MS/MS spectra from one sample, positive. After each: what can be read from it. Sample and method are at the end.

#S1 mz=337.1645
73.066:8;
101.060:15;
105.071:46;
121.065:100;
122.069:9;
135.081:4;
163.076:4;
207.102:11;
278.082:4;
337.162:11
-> Likely formula C18H24O6 ([M+H]+, ion C18H25O6+). tR 5.9 min.
Peak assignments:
  337.162 = C18H25O6+ precursor
  207.102 = C12H15O3+
  163.076 = C10H11O2+
  135.081 = C9H11O+
  121.065 = C8H9O+
  105.071 = C8H9+
  101.060 = C5H9O2+
  73.066 = C4H9O+

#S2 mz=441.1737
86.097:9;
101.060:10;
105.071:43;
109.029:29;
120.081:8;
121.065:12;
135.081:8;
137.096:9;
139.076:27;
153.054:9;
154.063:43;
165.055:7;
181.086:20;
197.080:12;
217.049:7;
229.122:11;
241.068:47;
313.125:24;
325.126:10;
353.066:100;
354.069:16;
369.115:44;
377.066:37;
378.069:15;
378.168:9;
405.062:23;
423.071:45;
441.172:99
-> By mass alone: 120.081 C8H10N+, 109.029 C6H5O2+, 105.071 C8H9+, 101.060 C5H9O2+, 86.097 C5H12N+. No confident formula. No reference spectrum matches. tR 5.9 min.

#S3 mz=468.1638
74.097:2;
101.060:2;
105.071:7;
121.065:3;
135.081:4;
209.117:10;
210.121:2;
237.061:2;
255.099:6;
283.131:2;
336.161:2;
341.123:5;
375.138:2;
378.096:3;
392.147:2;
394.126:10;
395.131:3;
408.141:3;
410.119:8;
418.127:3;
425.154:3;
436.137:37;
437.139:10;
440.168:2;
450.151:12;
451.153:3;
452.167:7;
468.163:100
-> Ion formula probably C23H27NNaO8+. Another ion of the same compound would help confirm this. tR 5.9 min.
Peak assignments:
  468.163 = C23H27NNaO8+ precursor
  450.151 = C23H25NNaO7+ (loss of H2O)
  440.168 = C22H27NNaO7+ (loss of CO)
  436.137 = C22H23NNaO7+ (loss of CH4O)
  408.141 = C21H23NNaO6+ (loss of C2H4O2)
  394.126 = C20H21NNaO6+ (loss of C3H6O2)
  392.147 = C21H23NNaO5+ (loss of C2H4O3)
  378.096 = C19H17NNaO6+ (loss of C4H10O2)
  336.161 = C21H22NO3+
  283.131 = C16H20NaO3+
  255.099 = C14H16NaO3+
  237.061 = C8H13O8+
  209.117 = C12H17O3+
  135.081 = C9H11O+
  121.065 = C8H9O+
  105.071 = C8H9+
  101.060 = C5H9O2+
  74.097 = C4H12N+

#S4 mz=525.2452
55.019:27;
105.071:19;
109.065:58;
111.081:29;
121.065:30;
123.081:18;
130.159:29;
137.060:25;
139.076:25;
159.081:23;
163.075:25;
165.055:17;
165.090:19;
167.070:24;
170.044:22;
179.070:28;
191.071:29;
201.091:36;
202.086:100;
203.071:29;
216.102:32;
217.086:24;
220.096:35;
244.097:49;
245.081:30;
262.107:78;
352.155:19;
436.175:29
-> By mass alone: 130.159 C8H20N+, 111.081 C7H11O+, 109.065 C7H9O+, 105.071 C8H9+. No confident formula. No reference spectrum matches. tR 5.9 min.

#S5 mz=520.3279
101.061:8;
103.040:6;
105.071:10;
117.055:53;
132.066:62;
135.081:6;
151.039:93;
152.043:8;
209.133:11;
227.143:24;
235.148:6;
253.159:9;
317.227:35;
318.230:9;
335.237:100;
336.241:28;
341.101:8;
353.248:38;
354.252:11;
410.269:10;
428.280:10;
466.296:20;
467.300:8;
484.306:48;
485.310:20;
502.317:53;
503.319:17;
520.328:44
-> Ion formula probably C29H46NO7+. Another ion of the same compound would help confirm this. tR 5.9 min.
Peak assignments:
  520.328 = C29H46NO7+ precursor
  502.317 = C29H44NO6+ (loss of H2O)
  484.306 = C29H42NO5+ (loss of 2 H2O)
  466.296 = C29H40NO4+ (loss of 3 H2O)
  428.280 = C26H38NO4+ (loss of C3H8O3)
  410.269 = C26H36NO3+
  353.248 = C24H33O2+
  253.159 = C18H21O+
  235.148 = C18H19+
  227.143 = C16H19O+
  209.133 = C16H17+
  151.039 = C8H7O3+
  135.081 = C9H11O+
  132.066 = C5H10NO3+
  117.055 = C5H9O3+
  105.071 = C8H9+
  103.040 = C4H7O3+
  101.061 = C5H9O2+

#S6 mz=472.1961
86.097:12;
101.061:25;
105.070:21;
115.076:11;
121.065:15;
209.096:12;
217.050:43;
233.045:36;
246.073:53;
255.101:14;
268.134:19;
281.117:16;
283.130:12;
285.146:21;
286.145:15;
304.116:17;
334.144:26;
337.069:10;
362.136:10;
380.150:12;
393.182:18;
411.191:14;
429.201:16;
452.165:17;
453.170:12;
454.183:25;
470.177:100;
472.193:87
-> By mass alone: 115.076 C6H11O2+, 105.070 C8H9+, 101.061 C5H9O2+, 86.097 C5H12N+. No confident formula. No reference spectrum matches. tR 5.9 min.

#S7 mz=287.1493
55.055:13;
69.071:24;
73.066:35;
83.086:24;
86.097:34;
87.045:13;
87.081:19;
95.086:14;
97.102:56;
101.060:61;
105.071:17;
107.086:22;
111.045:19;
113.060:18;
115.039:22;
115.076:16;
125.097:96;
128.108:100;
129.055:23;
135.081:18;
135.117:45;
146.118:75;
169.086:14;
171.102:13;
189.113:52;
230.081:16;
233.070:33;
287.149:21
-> Neutral losses: C6H10O5 to 125.097, C6H12O6 to 107.086. By mass alone: 135.117 C10H15+, 129.055 C6H9O3+, 115.039 C5H7O3+, 107.086 C8H11+, 105.071 C8H9+, 101.060 C5H9O2+, 97.102 C7H13+, 95.086 C7H11+, 87.081 C5H11O+, 87.045 C4H7O2+, 86.097 C5H12N+, 83.086 C6H11+, 73.066 C4H9O+, 69.071 C5H9+. Commonly read as 86.097 (leucine or isoleucine immonium), though other structures fit. No confident formula. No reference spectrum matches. tR 5.9 min.

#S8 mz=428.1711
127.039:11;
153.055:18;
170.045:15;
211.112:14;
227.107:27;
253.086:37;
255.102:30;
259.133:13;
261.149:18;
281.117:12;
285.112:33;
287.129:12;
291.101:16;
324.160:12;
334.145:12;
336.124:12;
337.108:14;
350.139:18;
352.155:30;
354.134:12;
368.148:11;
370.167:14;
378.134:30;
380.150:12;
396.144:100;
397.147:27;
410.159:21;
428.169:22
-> Ion formula probably C23H26NO7+. Another ion of the same compound would help confirm this. tR 5.9 min.
Peak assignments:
  428.169 = C23H26NO7+ precursor
  410.159 = C23H24NO6+ (loss of H2O)
  396.144 = C22H22NO6+ (loss of CH4O)
  380.150 = C22H22NO5+ (loss of CH4O2)
  378.134 = C22H20NO5+ (loss of CH6O2)
  370.167 = C21H24NO5+ (loss of C2H2O2)
  368.148 = C21H22NO5+ (loss of C2H4O2)
  354.134 = C20H20NO5+ (loss of C3H6O2)
  352.155 = C21H22NO4+ (loss of C2H4O3)
  350.139 = C21H20NO4+ (loss of C2H6O3)
  337.108 = C20H17O5+ (loss of C3H9NO2)
  336.124 = C20H18NO4+ (loss of C3H8O3)
  334.145 = C21H20NO3+ (loss of C2H6O4)
  324.160 = C20H22NO3+
  291.101 = C19H15O3+
  287.129 = C17H19O4+
  285.112 = C17H17O4+
  281.117 = C18H17O3+
  261.149 = C16H21O3+
  259.133 = C16H19O3+
  255.102 = C16H15O3+
  253.086 = C16H13O3+
  227.107 = C15H15O2+
  211.112 = C15H15O+
  170.045 = C7H8NO4+
  153.055 = C8H9O3+
  127.039 = C6H7O3+

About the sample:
Sample origin: Fusarium fujikuroi
Instrument: Q Exactive
Medium: low-nitrogen ICI medium (6 mM NH4NO3)
Treatment: unconditioned medium control
Material: culture extract
Data set: Fusarium
Tags: Co-Culture 10% ICI 100% ICI
